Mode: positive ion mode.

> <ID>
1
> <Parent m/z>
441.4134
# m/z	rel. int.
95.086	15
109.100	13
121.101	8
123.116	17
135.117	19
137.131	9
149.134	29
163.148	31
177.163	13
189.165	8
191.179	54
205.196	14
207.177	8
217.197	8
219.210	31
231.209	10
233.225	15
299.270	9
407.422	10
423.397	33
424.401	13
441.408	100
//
Ion formula probably C31H53O+. (p = 0.61). Retention 1086 s.
Peak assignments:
- 441.408 C31H53O+ precursor
- 423.397 C31H51+ (loss of H2O)
- 299.270 C22H35+ (loss of C9H18O)
- 233.225 C17H29+
- 231.209 C17H27+
- 219.210 C16H27+
- 205.196 C15H25+
- 191.179 C14H23+
- 189.165 C14H21+
- 177.163 C13H21+
- 163.148 C12H19+
- 149.134 C11H17+
- 137.131 C10H17+
- 135.117 C10H15+
- 123.116 C9H15+
- 121.101 C9H13+
- 109.100 C8H13+
- 95.086 C7H11+

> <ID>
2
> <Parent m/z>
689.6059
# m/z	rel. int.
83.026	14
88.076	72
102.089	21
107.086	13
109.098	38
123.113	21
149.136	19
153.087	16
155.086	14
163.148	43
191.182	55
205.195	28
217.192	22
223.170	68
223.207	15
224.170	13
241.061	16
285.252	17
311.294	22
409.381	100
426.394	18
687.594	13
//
By mass alone: 107.086 C8H11+, 88.076 C4H10NO+, 83.026 C3H3N2O+. No formula scored well. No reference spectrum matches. Retention 1098 s.

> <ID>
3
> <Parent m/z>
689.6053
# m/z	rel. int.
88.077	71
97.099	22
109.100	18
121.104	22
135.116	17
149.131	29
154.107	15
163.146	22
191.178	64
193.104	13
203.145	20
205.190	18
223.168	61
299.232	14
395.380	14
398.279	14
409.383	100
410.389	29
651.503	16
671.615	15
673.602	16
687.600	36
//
Ion formula probably C44H81O5+. Much of the strong signal is not assigned to this ion. Retention 1099 s.

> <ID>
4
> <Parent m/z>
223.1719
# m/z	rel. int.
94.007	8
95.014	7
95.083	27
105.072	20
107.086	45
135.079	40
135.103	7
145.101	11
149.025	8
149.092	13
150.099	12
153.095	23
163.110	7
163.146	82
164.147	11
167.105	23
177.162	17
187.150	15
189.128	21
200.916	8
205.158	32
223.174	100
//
Losses from the precursor: 2 H2O to 187.150. By mass alone: 107.086 C8H11+. No formula scored well. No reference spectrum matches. Retention 1096 s.

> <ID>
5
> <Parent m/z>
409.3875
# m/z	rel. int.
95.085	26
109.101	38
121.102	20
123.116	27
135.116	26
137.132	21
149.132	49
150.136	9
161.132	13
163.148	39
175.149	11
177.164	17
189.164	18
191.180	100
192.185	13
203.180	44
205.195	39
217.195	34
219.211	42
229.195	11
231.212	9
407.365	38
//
The ion is C30H49+. A better scan would help confirm this. (p = 0.94). Retention 1091 s.
Peak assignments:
- 231.212 C17H27+ (loss of C13H22)
- 229.195 C17H25+ (loss of C13H24)
- 219.211 C16H27+ (loss of C14H22)
- 217.195 C16H25+ (loss of C14H24)
- 205.195 C15H25+
- 203.180 C15H23+
- 191.180 C14H23+
- 189.164 C14H21+
- 177.164 C13H21+
- 175.149 C13H19+
- 163.148 C12H19+
- 161.132 C12H17+
- 149.132 C11H17+
- 137.132 C10H17+
- 135.116 C10H15+
- 123.116 C9H15+
- 121.102 C9H13+
- 109.101 C8H13+
- 95.085 C7H11+

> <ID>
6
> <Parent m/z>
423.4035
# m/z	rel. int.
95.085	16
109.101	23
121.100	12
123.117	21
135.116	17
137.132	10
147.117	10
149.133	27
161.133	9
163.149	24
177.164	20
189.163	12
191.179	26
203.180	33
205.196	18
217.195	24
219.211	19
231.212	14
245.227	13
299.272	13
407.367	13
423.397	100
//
Ion formula probably C31H51+. (p = 0.81). Retention 1087 s.
Peak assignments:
- 423.397 C31H51+ precursor
- 407.367 C30H47+ (loss of CH4)
- 299.272 C22H35+ (loss of C9H16)
- 245.227 C18H29+ (loss of C13H22)
- 231.212 C17H27+ (loss of C14H24)
- 219.211 C16H27+
- 217.195 C16H25+
- 205.196 C15H25+
- 203.180 C15H23+
- 191.179 C14H23+
- 189.163 C14H21+
- 177.164 C13H21+
- 163.149 C12H19+
- 161.133 C12H17+
- 149.133 C11H17+
- 147.117 C11H15+
- 137.132 C10H17+
- 135.116 C10H15+
- 123.117 C9H15+
- 121.100 C9H13+
- 109.101 C8H13+
- 95.085 C7H11+

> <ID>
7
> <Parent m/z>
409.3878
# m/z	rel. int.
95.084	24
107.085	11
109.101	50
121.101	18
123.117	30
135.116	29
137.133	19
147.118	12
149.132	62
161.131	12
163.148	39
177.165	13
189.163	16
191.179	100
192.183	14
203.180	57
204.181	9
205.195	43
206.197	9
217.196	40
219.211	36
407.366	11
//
The ion is C30H49+. A better scan would help confirm this. (p = 0.92). Retention 1087 s.
Peak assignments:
- 219.211 C16H27+ (loss of C14H22)
- 217.196 C16H25+ (loss of C14H24)
- 205.195 C15H25+
- 203.180 C15H23+
- 191.179 C14H23+
- 189.163 C14H21+
- 177.165 C13H21+
- 163.148 C12H19+
- 161.131 C12H17+
- 149.132 C11H17+
- 147.118 C11H15+
- 137.133 C10H17+
- 135.116 C10H15+
- 123.117 C9H15+
- 121.101 C9H13+
- 109.101 C8H13+
- 107.085 C8H11+
- 95.084 C7H11+

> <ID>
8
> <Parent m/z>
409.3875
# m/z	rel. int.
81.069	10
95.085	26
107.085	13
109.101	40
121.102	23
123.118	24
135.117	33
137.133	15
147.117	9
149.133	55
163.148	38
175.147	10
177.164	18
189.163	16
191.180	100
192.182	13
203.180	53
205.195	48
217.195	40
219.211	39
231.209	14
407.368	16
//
Ion formula probably C30H49+. A better scan would help confirm this. (p = 0.90). Retention 1088 s.
Peak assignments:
- 231.209 C17H27+ (loss of C13H22)
- 219.211 C16H27+ (loss of C14H22)
- 217.195 C16H25+ (loss of C14H24)
- 205.195 C15H25+
- 203.180 C15H23+
- 191.180 C14H23+
- 189.163 C14H21+
- 177.164 C13H21+
- 175.147 C13H19+
- 163.148 C12H19+
- 149.133 C11H17+
- 147.117 C11H15+
- 137.133 C10H17+
- 135.117 C10H15+
- 123.118 C9H15+
- 121.102 C9H13+
- 109.101 C8H13+
- 107.085 C8H11+
- 95.085 C7H11+
- 81.069 C6H9+

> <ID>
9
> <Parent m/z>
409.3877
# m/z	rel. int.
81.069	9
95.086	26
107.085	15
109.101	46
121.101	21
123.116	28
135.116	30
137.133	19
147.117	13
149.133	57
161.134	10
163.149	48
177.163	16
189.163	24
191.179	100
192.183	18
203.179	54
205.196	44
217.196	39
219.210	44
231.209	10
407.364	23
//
The ion is C30H49+. A better scan would help confirm this. (p = 0.96). Retention 1091 s.
Peak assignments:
- 231.209 C17H27+ (loss of C13H22)
- 219.210 C16H27+ (loss of C14H22)
- 217.196 C16H25+ (loss of C14H24)
- 205.196 C15H25+
- 203.179 C15H23+
- 191.179 C14H23+
- 189.163 C14H21+
- 177.163 C13H21+
- 163.149 C12H19+
- 149.133 C11H17+
- 147.117 C11H15+
- 137.133 C10H17+
- 135.116 C10H15+
- 123.116 C9H15+
- 121.101 C9H13+
- 109.101 C8H13+
- 107.085 C8H11+
- 95.086 C7H11+
- 81.069 C6H9+

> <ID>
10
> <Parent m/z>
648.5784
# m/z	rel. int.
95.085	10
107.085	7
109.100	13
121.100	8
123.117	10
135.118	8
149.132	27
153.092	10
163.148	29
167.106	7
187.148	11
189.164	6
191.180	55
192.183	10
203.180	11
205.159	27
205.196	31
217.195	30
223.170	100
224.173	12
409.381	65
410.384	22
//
Ion formula probably C44H74NO2+. (p = 0.65). Retention 1092 s.
Peak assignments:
- 409.381 C30H49+
- 223.170 C14H23O2+
- 217.195 C16H25+
- 205.196 C15H25+
- 205.159 C14H21O+
- 203.180 C15H23+
- 191.180 C14H23+
- 189.164 C14H21+
- 187.148 C14H19+
- 167.106 C10H15O2+
- 163.148 C12H19+
- 153.092 C9H13O2+
- 149.132 C11H17+
- 135.118 C10H15+
- 123.117 C9H15+
- 121.100 C9H13+
- 109.100 C8H13+
- 107.085 C8H11+
- 95.085 C7H11+

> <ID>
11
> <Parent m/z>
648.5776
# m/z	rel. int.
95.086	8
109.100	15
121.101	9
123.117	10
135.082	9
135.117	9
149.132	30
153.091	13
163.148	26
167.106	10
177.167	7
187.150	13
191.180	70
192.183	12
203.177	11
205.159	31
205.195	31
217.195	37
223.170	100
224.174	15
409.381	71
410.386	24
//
Ion formula probably C44H74NO2+. (p = 0.65). Retention 1093 s.
Peak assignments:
- 409.381 C30H49+
- 223.170 C14H23O2+
- 217.195 C16H25+
- 205.195 C15H25+
- 205.159 C14H21O+
- 203.177 C15H23+
- 191.180 C14H23+
- 187.150 C14H19+
- 167.106 C10H15O2+
- 163.148 C12H19+
- 153.091 C9H13O2+
- 149.132 C11H17+
- 135.117 C10H15+
- 135.082 C9H11O+
- 123.117 C9H15+
- 121.101 C9H13+
- 109.100 C8H13+
- 95.086 C7H11+

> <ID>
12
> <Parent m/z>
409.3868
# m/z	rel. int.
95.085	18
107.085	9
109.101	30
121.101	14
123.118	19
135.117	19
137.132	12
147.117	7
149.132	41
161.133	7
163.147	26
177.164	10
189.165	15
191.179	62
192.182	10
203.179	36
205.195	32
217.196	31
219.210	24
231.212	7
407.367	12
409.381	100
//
The ion is C30H49+. A better scan would help confirm this. (p = 0.92). Retention 1089 s.
Peak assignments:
- 409.381 C30H49+ precursor
- 231.212 C17H27+ (loss of C13H22)
- 219.210 C16H27+ (loss of C14H22)
- 217.196 C16H25+ (loss of C14H24)
- 205.195 C15H25+
- 203.179 C15H23+
- 191.179 C14H23+
- 189.165 C14H21+
- 177.164 C13H21+
- 163.147 C12H19+
- 161.133 C12H17+
- 149.132 C11H17+
- 147.117 C11H15+
- 137.132 C10H17+
- 135.117 C10H15+
- 123.118 C9H15+
- 121.101 C9H13+
- 109.101 C8H13+
- 107.085 C8H11+
- 95.085 C7H11+

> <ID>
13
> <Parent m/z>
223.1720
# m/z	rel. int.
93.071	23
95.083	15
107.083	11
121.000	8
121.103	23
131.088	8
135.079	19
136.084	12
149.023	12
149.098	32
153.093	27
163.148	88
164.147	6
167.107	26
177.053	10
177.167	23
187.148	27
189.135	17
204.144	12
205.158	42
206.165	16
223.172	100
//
Losses from the precursor: CH2O2 to 177.167. By mass alone: 163.148 C12H19+, 93.071 C7H9+. No formula scored well. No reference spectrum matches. Retention 1093 s.

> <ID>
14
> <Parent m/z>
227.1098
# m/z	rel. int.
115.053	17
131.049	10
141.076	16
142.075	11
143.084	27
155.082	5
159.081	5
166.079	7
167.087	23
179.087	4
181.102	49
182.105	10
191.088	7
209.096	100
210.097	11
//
Probably not a sample metabolite as such: calcium adduct ion, CaC14H19+. (p = 0.55). Retention 1086 s.

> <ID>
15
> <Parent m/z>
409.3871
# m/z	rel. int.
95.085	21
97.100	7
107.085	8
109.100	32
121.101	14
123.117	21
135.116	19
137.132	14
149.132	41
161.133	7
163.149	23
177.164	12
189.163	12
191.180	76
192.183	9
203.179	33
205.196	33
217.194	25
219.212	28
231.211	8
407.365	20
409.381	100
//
The ion is C30H49+. A better scan would help confirm this. (p = 0.94). Retention 1089 s.
Peak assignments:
- 409.381 C30H49+ precursor
- 231.211 C17H27+ (loss of C13H22)
- 219.212 C16H27+ (loss of C14H22)
- 217.194 C16H25+ (loss of C14H24)
- 205.196 C15H25+
- 203.179 C15H23+
- 191.180 C14H23+
- 189.163 C14H21+
- 177.164 C13H21+
- 163.149 C12H19+
- 161.133 C12H17+
- 149.132 C11H17+
- 137.132 C10H17+
- 135.116 C10H15+
- 123.117 C9H15+
- 121.101 C9H13+
- 109.100 C8H13+
- 107.085 C8H11+
- 97.100 C7H13+
- 95.085 C7H11+

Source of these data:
Species: Euphorbia abdelkuri
Acquired on: Maxis II q-TOF
Preparation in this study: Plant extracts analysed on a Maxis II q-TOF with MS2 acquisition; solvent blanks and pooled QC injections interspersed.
Study: Various plant parts
